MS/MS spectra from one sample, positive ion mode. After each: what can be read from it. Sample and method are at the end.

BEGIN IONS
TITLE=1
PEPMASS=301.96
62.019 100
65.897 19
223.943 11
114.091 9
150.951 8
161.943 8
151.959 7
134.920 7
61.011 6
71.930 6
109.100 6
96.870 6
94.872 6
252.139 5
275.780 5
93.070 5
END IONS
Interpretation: Reads as inorganic or metal-containing ion. A better scan would help confirm this. Estimated probability 0.78. It comes off at 3.1 min.

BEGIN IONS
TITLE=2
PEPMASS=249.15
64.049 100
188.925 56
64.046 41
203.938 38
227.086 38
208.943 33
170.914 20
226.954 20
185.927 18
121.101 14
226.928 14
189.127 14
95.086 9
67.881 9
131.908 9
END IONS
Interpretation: Low-mass fragments fit 95.086 C7H11+. It comes off at 3.2 min.

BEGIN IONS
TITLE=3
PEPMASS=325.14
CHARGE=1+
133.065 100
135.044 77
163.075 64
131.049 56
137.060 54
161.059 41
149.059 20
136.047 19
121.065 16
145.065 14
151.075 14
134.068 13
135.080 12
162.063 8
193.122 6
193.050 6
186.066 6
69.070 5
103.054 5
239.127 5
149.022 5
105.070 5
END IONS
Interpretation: Possibly a dimer of the ion at 163.075. Low-mass fragments fit 135.080 C9H11O+, 121.065 C8H9O+, 69.070 C5H9+. It comes off at 3.2 min.

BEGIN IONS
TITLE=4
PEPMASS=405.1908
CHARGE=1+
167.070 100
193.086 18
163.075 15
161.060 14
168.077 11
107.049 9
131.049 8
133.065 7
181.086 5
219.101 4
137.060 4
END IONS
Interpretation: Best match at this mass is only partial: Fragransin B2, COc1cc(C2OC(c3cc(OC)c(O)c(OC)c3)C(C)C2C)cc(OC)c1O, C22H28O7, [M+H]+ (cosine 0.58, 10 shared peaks). Low-mass fragments fit 168.077 C7H10N3O2+, 107.049 C7H7O+. It comes off at 3.3 min.

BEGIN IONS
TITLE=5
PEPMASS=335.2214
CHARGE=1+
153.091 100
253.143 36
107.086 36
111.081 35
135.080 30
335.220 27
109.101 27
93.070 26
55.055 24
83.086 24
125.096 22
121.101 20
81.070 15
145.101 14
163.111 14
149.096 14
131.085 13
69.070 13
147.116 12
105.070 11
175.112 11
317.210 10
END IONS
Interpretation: Low-mass fragments fit 149.096 C10H13O+, 145.101 C11H13+, 135.080 C9H11O+, 131.085 C10H11+, 125.096 C8H13O+, 111.081 C7H11O+, 109.101 C8H13+, 107.086 C8H11+, 105.070 C8H9+, 93.070 C7H9+, 83.086 C6H11+, 81.070 C6H9+, 69.070 C5H9+, 55.055 C4H7+. It comes off at 3.4 min.

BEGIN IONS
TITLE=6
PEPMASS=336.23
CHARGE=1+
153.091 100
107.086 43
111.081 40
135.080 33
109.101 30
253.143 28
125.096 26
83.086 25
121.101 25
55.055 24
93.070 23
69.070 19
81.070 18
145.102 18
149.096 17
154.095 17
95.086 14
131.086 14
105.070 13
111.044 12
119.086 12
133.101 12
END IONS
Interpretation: Low-mass fragments fit 149.096 C10H13O+, 145.102 C11H13+, 135.080 C9H11O+, 131.086 C10H11+, 125.096 C8H13O+, 119.086 C9H11+, 111.081 C7H11O+, 111.044 C6H7O2+, 109.101 C8H13+, 107.086 C8H11+, 105.070 C8H9+, 95.086 C7H11+, 93.070 C7H9+, 83.086 C6H11+, 81.070 C6H9+, 69.070 C5H9+, 55.055 C4H7+. It comes off at 3.4 min.

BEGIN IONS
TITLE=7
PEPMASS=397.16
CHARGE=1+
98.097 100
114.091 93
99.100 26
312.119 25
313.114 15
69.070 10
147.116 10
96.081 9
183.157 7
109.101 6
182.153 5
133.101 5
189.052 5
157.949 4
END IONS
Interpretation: Low-mass fragments fit 114.091 C6H12NO+, 109.101 C8H13+, 98.097 C6H12N+, 96.081 C6H10N+, 69.070 C5H9+. It comes off at 3.5 min.

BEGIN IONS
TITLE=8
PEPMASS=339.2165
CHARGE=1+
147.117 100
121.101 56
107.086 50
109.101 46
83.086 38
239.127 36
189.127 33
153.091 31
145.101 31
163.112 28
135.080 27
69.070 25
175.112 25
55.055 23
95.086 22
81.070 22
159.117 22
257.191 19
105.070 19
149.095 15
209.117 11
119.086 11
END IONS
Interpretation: Low-mass fragments fit 163.112 C11H15O+, 159.117 C12H15+, 145.101 C11H13+, 119.086 C9H11+, 109.101 C8H13+, 107.086 C8H11+, 105.070 C8H9+, 95.086 C7H11+, 83.086 C6H11+, 81.070 C6H9+, 69.070 C5H9+, 55.055 C4H7+. It comes off at 3.5 min.

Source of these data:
Source: Euphorbiaceae
MS platform: Q-Exactive Plus
Preparation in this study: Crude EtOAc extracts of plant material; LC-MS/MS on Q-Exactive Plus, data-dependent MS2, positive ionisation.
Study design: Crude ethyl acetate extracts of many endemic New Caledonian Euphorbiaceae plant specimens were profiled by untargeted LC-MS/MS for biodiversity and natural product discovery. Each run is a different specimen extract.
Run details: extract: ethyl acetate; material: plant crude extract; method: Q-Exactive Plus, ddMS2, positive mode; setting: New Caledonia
Study: New Caledonian Euphorbiaceae part2
